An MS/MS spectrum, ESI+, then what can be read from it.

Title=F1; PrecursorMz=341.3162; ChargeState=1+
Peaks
- 57.0707,283 C4H9+
- 60.0452,125 C2H6NO+
- 67.0550,126 C5H7+
- 69.0705,171 C5H9+
- 80.9485,127
- 81.0705,335 C6H9+
- 83.0861,148 C6H11+
- 91.8880,120
- 93.0704,137 C7H9+
- 95.0861,304 C7H11+
- 105.0339,363 C7H5O+
- 107.0859,169 C8H11+
- 109.1016,279 C8H13+
- 121.1014,248 C9H13+
- 123.1171,124 C9H15+
- 127.1120,259 C8H15O+
- 135.1170,262 C10H15+
- 149.1327,124 C11H17+
- 163.0753,512
- 169.1222,160 C10H17O2+
- 233.2263,296 C17H29+
- 243.2112,195
- 261.2216,308
- 279.2318,842
- 280.2351,155
- 280.2634,114 C18H34NO+ (C2H7NO lost)
- 296.2583,999 C18H34NO2+ (C2H7N lost)
- 297.2617,271
Result: Ion formula probably C20H41N2O2+. A better scan would help confirm this. (p = 0.73). Retention time: 5.5 min.
Candidates for C20H40N2O2 [M+H]+, with the chance of each: CC(C)CCC(CC(=O)NCCCN(C)C)C1CCOC(C)(C)C1 20% | none of these 80%

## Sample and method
Source: Homo sapiens
Acquired on: Q Exactive
Study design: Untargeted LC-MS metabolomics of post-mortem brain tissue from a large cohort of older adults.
Material: brain tissue
Data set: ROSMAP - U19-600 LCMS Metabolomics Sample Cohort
Keywords: brain
Repository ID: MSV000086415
